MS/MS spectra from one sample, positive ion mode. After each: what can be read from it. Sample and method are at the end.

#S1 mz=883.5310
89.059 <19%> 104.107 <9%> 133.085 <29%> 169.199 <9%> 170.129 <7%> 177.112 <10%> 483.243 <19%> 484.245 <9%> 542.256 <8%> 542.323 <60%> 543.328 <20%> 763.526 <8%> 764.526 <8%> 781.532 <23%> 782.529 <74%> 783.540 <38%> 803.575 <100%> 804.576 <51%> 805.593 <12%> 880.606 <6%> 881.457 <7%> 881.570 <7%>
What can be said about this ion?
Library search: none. Formula: undetermined. Neutral losses: SO3 to 803.575. Fragments with one fitting formula: 170.129 C8H16N3O+, 104.107 C5H14NO+, 89.059 C4H9O2+. Possible markers: 89.059 (polyethylene glycol unit). It comes off at 5.6 min.

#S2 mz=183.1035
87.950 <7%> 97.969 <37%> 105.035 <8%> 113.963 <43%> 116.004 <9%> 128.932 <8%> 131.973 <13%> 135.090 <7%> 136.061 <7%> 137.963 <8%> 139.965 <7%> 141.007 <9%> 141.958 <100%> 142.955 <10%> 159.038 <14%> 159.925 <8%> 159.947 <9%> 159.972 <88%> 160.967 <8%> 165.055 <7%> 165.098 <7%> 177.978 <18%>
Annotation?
Reads as inorganic or metal-containing ion. It comes off at 1.4 min.

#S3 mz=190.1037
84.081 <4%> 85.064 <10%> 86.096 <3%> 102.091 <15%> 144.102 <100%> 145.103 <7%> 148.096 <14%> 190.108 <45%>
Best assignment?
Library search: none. Formula: undetermined. It comes off at 0.5 min.

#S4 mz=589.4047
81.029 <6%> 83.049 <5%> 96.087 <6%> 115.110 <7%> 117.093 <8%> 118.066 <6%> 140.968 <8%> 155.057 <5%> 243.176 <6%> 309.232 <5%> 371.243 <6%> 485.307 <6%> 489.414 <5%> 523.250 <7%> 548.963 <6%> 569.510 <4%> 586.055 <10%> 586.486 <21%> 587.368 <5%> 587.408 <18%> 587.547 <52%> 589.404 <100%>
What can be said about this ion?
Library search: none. Formula: undetermined. Fragments with one fitting formula: 118.066 C8H8N+, 83.049 C5H7O+. It comes off at 10.5 min.

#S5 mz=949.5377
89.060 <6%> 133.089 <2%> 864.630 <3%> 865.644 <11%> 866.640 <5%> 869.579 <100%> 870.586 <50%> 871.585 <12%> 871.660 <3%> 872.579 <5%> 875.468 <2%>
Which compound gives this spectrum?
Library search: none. Formula: undetermined. Neutral losses: SO3 to 869.579. Fragments with one fitting formula: 89.060 C4H9O2+. It comes off at 5.7 min.

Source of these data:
Organism or sample type: Homo sapiens
Instrument: maXis impact HD
Sample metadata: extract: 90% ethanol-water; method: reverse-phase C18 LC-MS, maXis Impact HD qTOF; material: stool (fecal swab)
Title: American Gut Phase 1 - Metabolomics
